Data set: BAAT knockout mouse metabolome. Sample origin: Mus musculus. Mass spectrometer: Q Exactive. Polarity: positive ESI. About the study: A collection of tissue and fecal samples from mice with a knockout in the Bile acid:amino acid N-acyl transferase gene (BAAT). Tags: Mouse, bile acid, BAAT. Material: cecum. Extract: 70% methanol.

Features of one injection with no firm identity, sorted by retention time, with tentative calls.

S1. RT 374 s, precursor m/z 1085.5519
85.0283 (52, C4H5O2+), 95.0854 (50, C7H11+), 101.0232 (26, C4H5O3+), 107.0854 (27, C8H11+), 109.1011 (29, C8H13+), 127.0388 (56, C6H7O3+), 141.0181 (36, C6H5O4+), 145.0494 (56, C6H9O4+), 405.3505 (23, C30H45+), 423.3610 (100, C30H47O+)
Result: Likely formula C54H84O22 ([M+H]+, ion C54H85O22+).
Chance of each structure for C54H84O22 [M+H]+: CC1=C(O)C(=O)CC(OC2CC(C)(C)CC3C4=CCC5C6(C)CCC(OC7OC(C(=O)O)C(O)C(O)C7OC7OC(CO)C(O)C(O)C7OC7OC(CO)C(O)C(O)C7O)C(C)(CO)C6CCC5(C)C4(C)CCC23C)O1 23%; CC1=C(O)C(=O)CC(OC23CCC(C)(C)CC2C2=CCC4C5(C)CCC(OC6OC(C(=O)O)C(O)C(O)C6OC6OC(CO)C(O)C(O)C6OC6OC(CO)C(O)C(O)C6O)C(C)(CO)C5CCC4(C)C2(C)CC3C)O1 3%; something else 74%

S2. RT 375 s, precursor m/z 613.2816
119.0853 (16, C9H11+), 126.0218 (62, C2H8NO3S+), 199.1480 (14, C15H19+), 209.1319 (21), 319.2419 (15), 337.2502 (28), 462.2659 (100), 480.2791 (32), 498.2843 (27), 516.2964 (14)
Result: The ion is C26H49N2O10S2+. Likely class: Steroids and steroid derivatives.

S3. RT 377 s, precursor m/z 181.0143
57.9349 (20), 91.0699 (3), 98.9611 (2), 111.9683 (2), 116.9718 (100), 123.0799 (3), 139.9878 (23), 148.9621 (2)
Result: Likely inorganic or metal-containing ion.

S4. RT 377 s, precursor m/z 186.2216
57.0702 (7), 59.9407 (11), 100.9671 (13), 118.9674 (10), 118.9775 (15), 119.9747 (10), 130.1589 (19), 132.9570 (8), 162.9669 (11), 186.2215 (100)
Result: The ion is C12H28N+.

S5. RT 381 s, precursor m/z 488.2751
69.0699 (7, C5H9+), 70.0651 (37, C4H8N+), 81.0695 (3), 85.0283 (5, C4H5O2+), 86.0963 (100, C5H12N+), 91.0678 (3), 95.0854 (4), 113.0377 (3), 116.0706 (87, C5H10NO2+), 405.0505 (4)
Result: Likely formula C26H37N3O6 ([M+H]+, ion C26H38N3O6+). Likely class: Carboxylic acids and derivatives.
Chance of each structure for C26H37N3O6 [M+H]+: CCC(C)C(NC(=O)C(=O)Cc1ccccc1)C(=O)NC(C(=O)N1CCCC1C(=O)O)C(C)CC (in silico) 9%; CCC(C)C(NC(=O)C(CC(C)C)NC(=O)C(=O)Cc1ccccc1)C(=O)N1CCCC1C(=O)O (in silico) 3%; something else 88%

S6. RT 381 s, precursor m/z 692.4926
67.0543 (23, C5H7+), 79.0541 (14, C6H7+), 81.0697 (30, C6H9+), 93.0699 (20, C7H9+), 95.0853 (24, C7H11+), 109.1011 (15, C8H13+), 121.1012 (14, C9H13+), 275.2000 (43, C18H27O2+), 293.2105 (77, C18H29O3+), 311.2215 (100, C18H31O4+)
Result: Ion formula probably C36H70NO11+. This spectrum alone may not be enough to confirm it.

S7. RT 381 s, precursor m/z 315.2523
55.0544 (27, C4H7+), 67.0543 (68, C5H7+), 69.0699 (38, C5H9+), 79.0541 (27, C6H7+), 81.0698 (100, C6H9+), 93.0699 (31, C7H9+), 95.0854 (96, C7H11+), 109.1012 (46, C8H13+), 121.1011 (27, C9H13+ (loss of C9H22O4)), 279.2313 (78, C18H31O2+ (loss of 2 H2O))
Result: Tentatively the lipid FA 18:1;O2 (C18H34O4, [M+H]+).

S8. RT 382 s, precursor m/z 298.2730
55.0544 (36, C4H7+), 67.0542 (84, C5H7+), 69.0698 (38, C5H9+), 81.0698 (100, C6H9+), 93.0697 (27, C7H9+), 95.0854 (88, C7H11+), 109.1011 (41, C8H13+ (loss of C10H23NO2)), 279.2315 (37), 280.2344 (54), 280.2632 (65, C18H34NO+ (loss of H2O))
Result: The ion is C18H36NO2+.
